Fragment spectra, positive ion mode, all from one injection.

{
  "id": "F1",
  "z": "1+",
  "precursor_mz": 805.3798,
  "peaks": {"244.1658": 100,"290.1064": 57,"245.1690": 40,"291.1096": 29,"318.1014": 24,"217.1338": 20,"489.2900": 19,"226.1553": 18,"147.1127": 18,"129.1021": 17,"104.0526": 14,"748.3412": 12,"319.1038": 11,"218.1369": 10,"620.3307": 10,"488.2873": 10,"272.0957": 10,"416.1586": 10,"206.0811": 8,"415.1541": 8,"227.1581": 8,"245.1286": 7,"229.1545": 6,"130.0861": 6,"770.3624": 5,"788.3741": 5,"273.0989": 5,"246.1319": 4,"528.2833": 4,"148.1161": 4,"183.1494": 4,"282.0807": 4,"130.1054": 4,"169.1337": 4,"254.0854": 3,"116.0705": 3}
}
Small ions: 147.1127 C6H15N2O2+, 130.0861 C6H12NO2+, 129.1021 C6H13N2O+. No formula scored well. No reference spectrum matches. Elutes at 279 s.

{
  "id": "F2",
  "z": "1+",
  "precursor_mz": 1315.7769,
  "peaks": {"689.4339": 100,"229.1551": [75, "C11H21N2O3+"],"251.1507": [33, "C12H19N4O2+"],"439.2926": 23,"223.1558": [23, "C11H19N4O+"],"461.2877": 15,"344.1822": 9,"383.2304": 7,"627.3505": 7,"183.1494": [6, "C10H19N2O+"],"588.3034": 5,"178.1340": [4, "C10H16N3+"],"758.4069": 4,"211.1443": [4, "C11H19N2O2+"],"227.1029": 3,"217.1337": 3,"433.2928": 3,"552.3762": 2,"342.2387": 2,"245.1290": 2,"199.1078": 2,"286.1769": 1,"690.4361": 1,"324.2284": 1}
}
Tentative composition C66H103N14O14+. Elutes at 279 s.

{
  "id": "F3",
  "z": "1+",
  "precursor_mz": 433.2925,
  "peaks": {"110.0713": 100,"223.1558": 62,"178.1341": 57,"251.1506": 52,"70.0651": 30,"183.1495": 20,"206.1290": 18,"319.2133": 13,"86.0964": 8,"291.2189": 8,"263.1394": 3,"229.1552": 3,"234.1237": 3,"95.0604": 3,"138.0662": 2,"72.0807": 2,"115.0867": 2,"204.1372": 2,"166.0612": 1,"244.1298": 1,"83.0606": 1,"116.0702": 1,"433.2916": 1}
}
Small ions: 110.0713 C5H8N3+, 86.0964 C5H12N+, 70.0651 C4H8N+. Often a marker: 110.0713 (histidine immonium), 70.0651 (proline immonium); isomers are possible. Tentative formulas, best first: C22H37N6O3+, score 0.21. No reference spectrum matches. Elutes at 279 s.

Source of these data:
Source: Escherichia coli
Acquired on: Orbitrap ID-X
Study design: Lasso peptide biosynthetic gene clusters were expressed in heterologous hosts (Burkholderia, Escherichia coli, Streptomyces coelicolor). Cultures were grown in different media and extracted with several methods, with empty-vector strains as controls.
Run details: method: Orbitrap ID-X LC-MS/MS; extract: XAD resin; medium: LB
Project: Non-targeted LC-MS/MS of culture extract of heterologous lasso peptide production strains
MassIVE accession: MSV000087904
